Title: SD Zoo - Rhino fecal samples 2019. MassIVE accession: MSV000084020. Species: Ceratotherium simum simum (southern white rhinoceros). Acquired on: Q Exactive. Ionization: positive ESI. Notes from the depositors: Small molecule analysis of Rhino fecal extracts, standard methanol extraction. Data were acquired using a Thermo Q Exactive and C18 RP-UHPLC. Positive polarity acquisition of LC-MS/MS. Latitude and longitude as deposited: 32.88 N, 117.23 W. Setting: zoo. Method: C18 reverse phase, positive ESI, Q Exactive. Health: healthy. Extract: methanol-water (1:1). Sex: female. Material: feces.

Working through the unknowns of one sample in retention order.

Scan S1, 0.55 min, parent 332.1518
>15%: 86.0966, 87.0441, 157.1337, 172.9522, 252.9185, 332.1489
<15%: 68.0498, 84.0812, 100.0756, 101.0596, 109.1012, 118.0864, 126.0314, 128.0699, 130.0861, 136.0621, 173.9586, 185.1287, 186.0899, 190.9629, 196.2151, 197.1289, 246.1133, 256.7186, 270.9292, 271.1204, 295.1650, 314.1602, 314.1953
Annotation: By mass alone: 136.0621 C5H6N5+, 130.0861 C6H12NO2+, 118.0864 C5H12NO2+, 109.1012 C8H13+, 101.0596 C5H9O2+, 100.0756 C5H10NO+, 87.0441 C4H7O2+, 86.0966 C5H12N+, 84.0812 C5H10N+, 68.0498 C4H6N+. Formula: undetermined. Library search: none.

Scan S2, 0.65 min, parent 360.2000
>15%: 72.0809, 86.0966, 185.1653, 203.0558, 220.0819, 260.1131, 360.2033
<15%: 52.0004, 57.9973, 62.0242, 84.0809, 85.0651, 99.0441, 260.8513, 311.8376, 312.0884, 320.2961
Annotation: By mass alone: 99.0441 C5H7O2+, 86.0966 C5H12N+, 85.0651 C5H9O+, 84.0809 C5H10N+, 72.0809 C4H10N+. Formula: undetermined. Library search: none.

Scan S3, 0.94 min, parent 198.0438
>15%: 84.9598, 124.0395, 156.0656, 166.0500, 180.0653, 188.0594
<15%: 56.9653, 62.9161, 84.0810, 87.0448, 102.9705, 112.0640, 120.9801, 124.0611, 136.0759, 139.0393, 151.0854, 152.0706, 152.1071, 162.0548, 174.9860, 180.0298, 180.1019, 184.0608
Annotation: Reads as calcium adduct ion (CaC7H12NO3+). (p = 0.63)

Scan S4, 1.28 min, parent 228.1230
>15%: 100.1121 [C6H14N+ (loss of C5H4O4)], 209.1654
<15%: 55.0547 [C4H7+ (loss of C7H11NO4)], 68.9892, 74.1088, 100.0754 [C5H10NO+ (loss of C6H8O3)], 101.1156, 161.9793, 184.0968 [C9H14NO3+ (loss of C2H4O)], 210.1132 [C11H16NO3+ (loss of H2O)], 228.1237 [precursor]
Annotation: Likely formula C11H17NO4 ([M+H]+, ion C11H18NO4+). (p = 0.80)

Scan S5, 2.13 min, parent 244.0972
>15%: 70.0655 [C4H8N+ (loss of C10H6O3)], 86.0966, 96.0444 [C5H6NO+ (loss of C9H8O2)], 102.0914, 103.0545 [C8H7+ (loss of C6H7NO3)], 107.0491 [C7H7O+ (loss of C7H7NO2)], 130.0864, 131.0494 [C9H7O+ (loss of C5H7NO2)], 244.0970 [precursor]
<15%: 123.1167, 168.0872, 184.1323, 222.2405
Annotation: Best ion formula, uncertain: C14H14NO3+. (p = 0.86).
Candidates for C14H14NO3 [M]+, with the chance of each: 2-(3-hydroxypyridin-1-ium-1-yl)-3-phenylpropanoate, O=C(O)C(Cc1ccccc1)[n+]1cccc(O)c1 0.30; not listed 0.70

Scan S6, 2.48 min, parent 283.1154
>15%: 107.0492 [C7H7O+ (loss of C5H13NaO5)], 119.0491 [C8H7O+ (loss of C4H13NaO5)], 123.0442 [C7H7O2+ (loss of C5H13NaO4)], 209.0785 [C9H14NaO4+ (loss of C3H6O2)], 283.1146 [precursor]
<15%: 62.0651, 84.1155, 108.8925, 116.8955, 181.8586
Annotation: Likely formula C12H20O6 ([M+Na]+, ion C12H20NaO6+). (p = 0.73).
Candidates for C12H20O6 [M+Na]+, with the chance of each: 1,2,3-tripropanoylglycerol, CCC(=O)OCC(COC(=O)CC)OC(=O)CC 0.49; not listed 0.51

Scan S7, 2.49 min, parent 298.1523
>15%: 298.1521 [precursor]
<15%: 84.0811 [C5H10N+], 90.8612, 105.0345 [C7H5O+ (loss of C8H16N3NaO)], 123.0439 [C7H7O2+ (loss of C8H14N3Na)], 134.0689 [C5H9N3Na+ (loss of C10H12O2)], 159.0649 [C8H10NNaO+•], 216.1237 [C11H17N2NaO+•], 236.0793, 253.0861, 279.0652
Annotation: The ion is C15H21N3NaO2+. This ion alone may not settle the call. (p = 0.95)

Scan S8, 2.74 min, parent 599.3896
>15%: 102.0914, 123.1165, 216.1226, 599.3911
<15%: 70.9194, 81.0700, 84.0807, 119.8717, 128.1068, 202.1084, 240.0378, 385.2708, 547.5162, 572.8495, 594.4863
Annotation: Tentative formulas, best first: C31H55N2O9+ 0.52. Assuming C31H55N2O9+: fragments: 385.2708 C20H37N2O5+, 216.1226 C10H18NO4+, 202.1084 C9H16NO4+, 128.1068 C7H14NO+, 123.1165 C9H15+, 102.0914 C5H12NO+, 84.0807 C5H10N+, 81.0700 C6H9+. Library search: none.

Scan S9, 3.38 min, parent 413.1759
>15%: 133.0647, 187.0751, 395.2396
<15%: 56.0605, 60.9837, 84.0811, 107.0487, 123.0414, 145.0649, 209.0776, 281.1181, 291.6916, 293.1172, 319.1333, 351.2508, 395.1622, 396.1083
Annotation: By mass alone: 107.0487 C7H7O+, 84.0811 C5H10N+. Formula: undetermined. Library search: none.

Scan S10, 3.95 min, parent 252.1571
>15%: 252.1570 [precursor]
<15%: 55.0547 [C4H7+ (loss of C8H16NNaO3)], 67.0546 [C5H7+ (loss of C7H16NNaO3)], 70.9861, 79.0545 [C6H7+ (loss of C6H16NNaO3)], 81.0336 [C5H5O+ (loss of C7H18NNaO2)], 81.0701 [C6H9+ (loss of C6H14NNaO3)], 91.0539 [C7H7+ (loss of C5H16NNaO3)], 93.0698 [C7H9+ (loss of C5H14NNaO3)], 95.0489 [C6H7O+ (loss of C6H16NNaO2)], 95.0851 [C7H11+ (loss of C5H12NNaO3)], 105.0695 [C8H9+ (loss of C4H14NNaO3)], 109.0648 [C7H9O+ (loss of C5H14NNaO2)], 109.1011 [C8H13+ (loss of C4H10NNaO3)], 119.0854 [C9H11+ (loss of C3H12NNaO3)], 121.0645 [C8H9O+ (loss of C4H14NNaO2)], 123.0804 [C8H11O+ (loss of C4H12NNaO2)], 133.1023, 139.0755 [C8H11O2+ (loss of C4H12NNaO)], 145.1015 [C11H13+ (loss of CH10NNaO3)], 193.0846, 233.1542, 234.1510
Annotation: Best ion formula, uncertain: C12H23NNaO3+. This ion alone may not settle the call. (p = 0.84)

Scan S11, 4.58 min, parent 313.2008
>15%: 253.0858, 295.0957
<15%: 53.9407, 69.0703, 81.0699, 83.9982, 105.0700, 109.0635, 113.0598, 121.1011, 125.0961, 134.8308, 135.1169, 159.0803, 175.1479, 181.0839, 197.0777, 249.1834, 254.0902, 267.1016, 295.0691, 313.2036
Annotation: By mass alone: 135.1169 C10H15+, 125.0961 C8H13O+, 121.1011 C9H13+, 113.0598 C6H9O2+, 105.0700 C8H9+, 81.0699 C6H9+, 69.0703 C5H9+. Formula: undetermined. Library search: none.

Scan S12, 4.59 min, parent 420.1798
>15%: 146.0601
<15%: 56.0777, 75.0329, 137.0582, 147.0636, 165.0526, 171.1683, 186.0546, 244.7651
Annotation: Tentative formulas, best first: C17H30N3O7S+ 0.17. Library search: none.

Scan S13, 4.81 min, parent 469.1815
>15%: 133.0648 [C9H9O+], 319.1157 [C15H20NaO6+ (loss of C9H10O2)], 469.1825 [precursor]
<15%: 134.0684, 151.1137, 214.9134, 305.3304
Annotation: Best ion formula, uncertain: C24H30NaO8+. (p = 0.54)

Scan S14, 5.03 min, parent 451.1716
>15%: 451.1715 [precursor]
<15%: 81.0694 [C6H9+], 135.1173 [C10H15+], 179.0670 [C8H12NaO3+], 302.1065, 444.3213
Annotation: Best ion formula, uncertain: C24H28NaO7+. This ion alone may not settle the call. (p = 0.61)

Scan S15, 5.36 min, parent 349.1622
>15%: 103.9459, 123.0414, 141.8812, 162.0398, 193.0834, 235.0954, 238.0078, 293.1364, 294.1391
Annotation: Best ion formula, uncertain: C17H26NaO6+.

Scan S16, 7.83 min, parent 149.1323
>15%: 67.9351, 93.0702 [C7H9+ (loss of C4H8)], 107.0855 [C8H11+ (loss of C3H6)], 121.0284, 121.1009 [C9H13+ (loss of C2H4)], 126.9720, 134.0727, 140.9515, 149.1325 [precursor]
Annotation: Likely formula C11H18O ([M+H-H2O]+, ion C11H17+). A better scan would help confirm this. (p = 0.76).
Candidates for C11H18O [M+H-H2O]+, with the chance of each: 2,4-Undecadienal, CCCCCCC=CC=CC=O 0.31; Nopol, CC1(C)C2CC=C(CCO)C1C2 0.06; undeca-1,5,7-trien-4-ol, C=CCC(O)C=CC=CCCC 0.04; not listed 0.59

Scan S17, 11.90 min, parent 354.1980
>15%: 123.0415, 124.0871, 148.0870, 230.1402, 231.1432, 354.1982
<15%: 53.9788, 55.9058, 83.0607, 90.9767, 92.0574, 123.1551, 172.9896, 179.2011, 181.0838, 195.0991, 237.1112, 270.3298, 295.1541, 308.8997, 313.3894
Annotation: By mass alone: 148.0870 C8H10N3+, 124.0871 C6H10N3+, 83.0607 C4H7N2+. Formula: undetermined. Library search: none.
